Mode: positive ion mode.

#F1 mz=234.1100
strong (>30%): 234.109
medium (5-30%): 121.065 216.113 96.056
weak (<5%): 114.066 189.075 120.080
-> Ion formula probably C11H17NNaO3+. Another ion of the same compound would help confirm this. Retention time: 42 s.

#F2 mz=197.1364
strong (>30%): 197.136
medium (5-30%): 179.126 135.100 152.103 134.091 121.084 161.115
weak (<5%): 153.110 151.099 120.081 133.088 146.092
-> Ion formula C11H18NO2+; adduct and structure open. The selected precursor is its M+1 isotope peak. Retention time: 55 s.

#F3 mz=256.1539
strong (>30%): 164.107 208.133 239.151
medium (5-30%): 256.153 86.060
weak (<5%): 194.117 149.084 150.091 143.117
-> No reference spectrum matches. Formula candidates: C13H22NO4+, score 0.64. Assuming C13H22NO4+: main product ions: 208.133 C12H18NO2+, 194.117 C11H16NO2+, 164.107 C10H14NO+, 86.060 C4H8NO+. Retention time: 84 s.

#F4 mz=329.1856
strong (>30%): 86.096 [C5H12N+] 103.123 [C5H15N2+] 227.070 [C14H11O3+ (loss of C5H14N2)]
medium (5-30%): 167.034 149.023 [C8H5O3+ (loss of C11H20N2)]
weak (<5%): 120.081 [C8H10N+] 329.186 [C19H25N2O3+ (precursor)]
-> Ion formula probably C19H25N2O3+. Estimated probability 0.61. Retention time: 124 s.

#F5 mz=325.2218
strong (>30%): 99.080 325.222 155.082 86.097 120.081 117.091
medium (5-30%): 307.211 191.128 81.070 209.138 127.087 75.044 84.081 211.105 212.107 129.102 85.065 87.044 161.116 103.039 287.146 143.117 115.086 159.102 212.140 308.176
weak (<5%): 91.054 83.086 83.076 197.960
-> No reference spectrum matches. Formula candidates: C16H29N4O3+, score 0.13. Neutral losses: H2O to 307.211. Small ions: 129.102 C6H13N2O+, 127.087 C6H11N2O+, 120.081 C8H10N+, 117.091 C6H13O2+, 115.086 C5H11N2O+, 103.039 C4H7O3+, 99.080 C6H11O+, 87.044 C4H7O2+, 86.097 C5H12N+, 85.065 C5H9O+, 84.081 C5H10N+, 81.070 C6H9+, 75.044 C3H7O2+. Often a marker: 120.081 (phenylalanine immonium), 86.097 (leucine or isoleucine immonium), 84.081 (lysine or pipecolate immonium); isomers are possible. Retention time: 128 s.

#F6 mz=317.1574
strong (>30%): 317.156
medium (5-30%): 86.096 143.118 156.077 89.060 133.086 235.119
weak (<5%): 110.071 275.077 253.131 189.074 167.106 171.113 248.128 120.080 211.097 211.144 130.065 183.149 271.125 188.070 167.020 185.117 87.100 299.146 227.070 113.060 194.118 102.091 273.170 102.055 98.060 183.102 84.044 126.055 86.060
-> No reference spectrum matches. Formula: undetermined. Small ions: 171.113 C8H15N2O2+, 156.077 C6H10N3O2+, 143.118 C7H15N2O+, 130.065 C9H8N+, 120.080 C8H10N+, 89.060 C4H9O2+, 86.096 C5H12N+. Often a marker: 89.060 (polyethylene glycol unit), 86.096 (leucine or isoleucine immonium); isomers are possible. Retention time: 131 s.

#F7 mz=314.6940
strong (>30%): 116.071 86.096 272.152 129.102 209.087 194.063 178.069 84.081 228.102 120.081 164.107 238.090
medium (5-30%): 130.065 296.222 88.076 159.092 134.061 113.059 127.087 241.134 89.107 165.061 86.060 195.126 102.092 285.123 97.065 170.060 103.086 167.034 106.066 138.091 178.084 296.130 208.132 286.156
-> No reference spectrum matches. Formula: undetermined. Small ions: 106.066 C7H8N+, 103.086 C4H11N2O+, 102.092 C5H12NO+, 97.065 C6H9O+, 89.107 C4H13N2+, 88.076 C4H10NO+, 86.096 C5H12N+, 86.060 C4H8NO+, 84.081 C5H10N+. Often a marker: 86.096 (leucine or isoleucine immonium), 84.081 (lysine or pipecolate immonium); isomers are possible. Retention time: 131 s.

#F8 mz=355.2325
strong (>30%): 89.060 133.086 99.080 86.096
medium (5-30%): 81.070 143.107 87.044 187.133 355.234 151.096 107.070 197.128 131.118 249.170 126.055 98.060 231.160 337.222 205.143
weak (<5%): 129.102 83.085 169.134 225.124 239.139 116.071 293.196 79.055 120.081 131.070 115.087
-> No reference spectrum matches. Formula candidates: C17H31N4O4+, score 0.78. If right, neutral C17H30N4O4, [M+H]+. Assuming C17H31N4O4+: fragments: 337.222 C17H29N4O3+, 249.170 C13H21N4O+, 231.160 C12H23O4+, 205.143 C10H21O4+, 197.128 C10H17N2O2+, 187.133 C10H19O3+, 151.096 C6H15O4+, 143.107 C8H15O2+, 131.118 C6H15N2O+, 129.102 C6H13N2O+, 126.055 C6H8NO2+, 107.070 C4H11O3+, 99.080 C6H11O+, 98.060 C5H8NO+, 87.044 C4H7O2+, 86.096 C5H12N+, 83.085 C6H11+, 81.070 C6H9+. Retention time: 136 s.

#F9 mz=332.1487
strong (>30%): 106.086 [C4H12NO2+ from *N(CCO)CCO]
medium (5-30%): 227.070 [C14H11O3+ from *Cc1c(O)ccc(C(=O)c2ccccc2)c1O] 332.148 [C18H22NO5+ (precursor)] 167.034 [C8H7O4+ (loss of C10H15NO)] 88.076 [C4H10NO+] 105.033 [C7H5O+ benzoyl] 315.143
weak (<5%): 120.081 [C8H10N+] 86.096 [C5H12N+] 255.092 251.128 239.070 195.102 223.133 149.023 165.054 76.076 274.143 255.123 279.123 297.133 113.060 237.112
-> [M+H]+ of C18H21NO5, probably O=C(c1ccccc1)c1ccc(O)c(CN(CCO)CCO)c1O. Estimated probability 0.74. Retention time: 149 s.
Ranked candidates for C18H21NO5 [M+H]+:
- O=C(c1ccccc1)c1ccc(O)c(CN(CCO)CCO)c1O: 0.74
- something else: 0.26

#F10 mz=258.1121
strong (>30%): 227.070 [C14H11O3+ (loss of CH5N)] 167.034
medium (5-30%): 149.023 [C8H5O3+ (loss of C7H11N)]
weak (<5%): 258.112 [C15H16NO3+ (precursor)]
-> Ion formula probably C15H16NO3+. Estimated probability 0.52. Retention time: 150 s.

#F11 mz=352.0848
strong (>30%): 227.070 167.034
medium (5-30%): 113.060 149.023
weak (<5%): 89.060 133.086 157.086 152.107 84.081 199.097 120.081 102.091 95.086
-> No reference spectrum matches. Formula candidates: C16H18NO6S+, score 0.82. If right, neutral C16H17NO6S, [M+H]+. Assuming C16H18NO6S+: fragments: 227.070 C14H11O3+, 167.034 C8H7O4+, 149.023 C8H5O3+, 113.060 C6H9O2+. Retention time: 153 s.

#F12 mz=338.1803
strong (>30%): 113.060 [C6H9O2+]
medium (5-30%): 196.133 [C11H18NO2+ (loss of C3H10O6)] 249.052 152.107 [C9H14NO+ (loss of C5H14O7)] 320.125 115.075 [C6H11O2+] 229.143 [C12H21O4+ (loss of C2H7NO4)] 95.086 [C7H11+] 147.065 [C6H11O4+ (loss of C8H17NO4)]
weak (<5%): 86.096 134.096 81.070 [C6H9+] 187.096 120.081 97.065 123.080 219.123 178.123 169.086 109.101
-> Ion formula C14H28NO8+; adduct and structure open. This scan alone may not settle the call. Estimated probability 0.94. Retention time: 155 s.

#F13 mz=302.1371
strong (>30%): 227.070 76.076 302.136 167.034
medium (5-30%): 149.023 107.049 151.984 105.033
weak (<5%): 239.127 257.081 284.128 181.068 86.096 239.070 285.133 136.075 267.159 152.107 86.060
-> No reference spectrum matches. Formula candidates: C17H20NO4+, score 0.87. If right, neutral C17H19NO4, [M+H]+. Assuming C17H20NO4+: assigned ions: 257.081 C15H13O4+, 227.070 C14H11O3+, 167.034 C8H7O4+, 149.023 C8H5O3+, 107.049 C7H7O+, 105.033 C7H5O+, 76.076 C3H10NO+. Retention time: 156 s.

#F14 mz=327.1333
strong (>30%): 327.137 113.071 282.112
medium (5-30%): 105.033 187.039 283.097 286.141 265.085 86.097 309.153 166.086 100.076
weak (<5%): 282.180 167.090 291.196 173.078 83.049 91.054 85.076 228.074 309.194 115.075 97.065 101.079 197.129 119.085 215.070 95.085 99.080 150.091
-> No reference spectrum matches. Formula candidates: C18H19N2O4+, score 0.82. If right, neutral C18H18N2O4, [M+H]+. Assuming C18H19N2O4+: main product ions: 283.097 C17H15O4+, 282.112 C17H16NO3+, 265.085 C17H13O3+, 187.039 C11H7O3+, 166.086 C9H12NO2+, 113.071 C5H9N2O+, 105.033 C7H5O+, 100.076 C5H10NO+, 91.054 C7H7+, 86.097 C5H12N+, 85.076 C4H9N2+, 83.049 C5H7O+. Neutral losses: CH3NO to 282.112. Retention time: 160 s.

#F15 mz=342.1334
strong (>30%): 116.071 [C5H10NO2+] 227.070 [C14H11O3+ (loss of C5H9NO2)]
medium (5-30%): 167.034 [C8H7O4+ (loss of C11H13NO)] 342.132 [C19H20NO5+ (precursor)] 149.023 [C8H5O3+ (loss of C11H15NO2)]
-> C19H20NO5+; most likely C19H19NO5 as [M+H]+. No structure assigned. Estimated probability 0.72. Retention time: 164 s.

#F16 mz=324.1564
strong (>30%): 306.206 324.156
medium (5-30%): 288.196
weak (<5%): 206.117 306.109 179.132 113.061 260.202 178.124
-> Ion formula C18H23NNaO3+; adduct and structure open. Another ion of the same compound would help confirm this. Some main peaks are unassigned, so the spectrum may be mixed. Retention time: 170 s.

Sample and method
Organism or sample type: Homo sapiens
MS platform: Q Exactive
Run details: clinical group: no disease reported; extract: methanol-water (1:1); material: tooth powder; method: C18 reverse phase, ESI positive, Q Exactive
Dataset: phase2 1000 teeth
Keywords: Teeth, Stains
